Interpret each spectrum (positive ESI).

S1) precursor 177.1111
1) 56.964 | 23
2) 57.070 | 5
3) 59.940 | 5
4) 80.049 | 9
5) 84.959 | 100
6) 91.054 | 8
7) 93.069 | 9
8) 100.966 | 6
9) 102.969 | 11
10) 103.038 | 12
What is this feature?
Best ion formula, uncertain: C8H17O4+. Some main peaks are unassigned, so the spectrum may be mixed. Eluted at 12.0 min.

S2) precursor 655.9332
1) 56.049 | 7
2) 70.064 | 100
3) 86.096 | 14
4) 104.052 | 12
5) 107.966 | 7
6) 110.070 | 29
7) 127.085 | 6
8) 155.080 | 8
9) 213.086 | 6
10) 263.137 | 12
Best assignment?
Low-mass fragments fit 155.080 C7H11N2O2+, 127.085 C6H11N2O+, 110.070 C5H8N3+, 86.096 C5H12N+, 70.064 C4H8N+, 56.049 C3H6N+. Commonly read as 110.070 (histidine immonium), 70.064 (proline immonium), though other structures fit. Eluted at 12.1 min.

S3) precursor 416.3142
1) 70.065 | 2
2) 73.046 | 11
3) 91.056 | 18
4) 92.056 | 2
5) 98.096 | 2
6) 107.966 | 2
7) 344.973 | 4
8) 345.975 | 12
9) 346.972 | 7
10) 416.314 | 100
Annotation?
Low-mass fragments fit 98.096 C6H12N+, 70.065 C4H8N+. Eluted at 12.0 min.

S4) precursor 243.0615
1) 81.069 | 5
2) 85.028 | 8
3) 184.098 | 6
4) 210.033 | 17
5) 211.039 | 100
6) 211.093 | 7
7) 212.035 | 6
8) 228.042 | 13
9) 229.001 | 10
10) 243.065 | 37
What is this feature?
Best ion formula, uncertain: C12H12NaO4+. This ion alone may not settle the call. Some main peaks are unassigned, so the spectrum may be mixed. Eluted at 12.3 min.

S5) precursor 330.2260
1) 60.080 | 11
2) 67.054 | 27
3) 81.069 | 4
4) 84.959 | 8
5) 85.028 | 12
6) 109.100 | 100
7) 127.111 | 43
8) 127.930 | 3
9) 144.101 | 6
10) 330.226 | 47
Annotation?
Likely formula C17H31NO5 ([M+H]+, ion C17H32NO5+). Eluted at 12.0 min.
Peak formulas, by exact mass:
- 330.226: precursor
- 144.101: C7H14NO2+ (loss of C10H18O3)
- 127.111: C8H15O+
- 109.100: C8H13+
- 85.028: C4H5O2+
- 67.054: C5H7+
- 60.080: C3H10N+

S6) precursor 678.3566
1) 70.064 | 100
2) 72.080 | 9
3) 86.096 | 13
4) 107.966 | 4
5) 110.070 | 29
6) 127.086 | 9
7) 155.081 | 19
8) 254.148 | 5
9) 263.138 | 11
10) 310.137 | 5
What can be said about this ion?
Low-mass fragments fit 155.081 C7H11N2O2+, 127.086 C6H11N2O+, 110.070 C5H8N3+, 86.096 C5H12N+, 72.080 C4H10N+, 70.064 C4H8N+. Commonly read as 110.070 (histidine immonium), 70.064 (proline immonium), though other structures fit. Eluted at 12.1 min.

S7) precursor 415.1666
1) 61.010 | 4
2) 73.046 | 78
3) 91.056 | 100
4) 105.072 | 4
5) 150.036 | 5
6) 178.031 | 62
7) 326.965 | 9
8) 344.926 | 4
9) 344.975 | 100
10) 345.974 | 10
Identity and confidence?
Best ion formula, uncertain: C22H27N2O4S+. Eluted at 12.2 min.

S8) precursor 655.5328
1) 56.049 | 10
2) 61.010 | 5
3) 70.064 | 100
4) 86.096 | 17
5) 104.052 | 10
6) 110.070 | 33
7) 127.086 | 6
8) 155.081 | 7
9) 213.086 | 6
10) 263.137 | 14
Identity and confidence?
Low-mass fragments fit 155.081 C7H11N2O2+, 127.086 C6H11N2O+, 110.070 C5H8N3+, 86.096 C5H12N+, 70.064 C4H8N+, 56.049 C3H6N+. Commonly read as 110.070 (histidine immonium), 86.096 (leucine or isoleucine immonium), 70.064 (proline immonium), though other structures fit. Eluted at 12.0 min.

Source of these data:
Source: Homo sapiens
Acquired on: Orbitrap Fusion Lumos
Sample: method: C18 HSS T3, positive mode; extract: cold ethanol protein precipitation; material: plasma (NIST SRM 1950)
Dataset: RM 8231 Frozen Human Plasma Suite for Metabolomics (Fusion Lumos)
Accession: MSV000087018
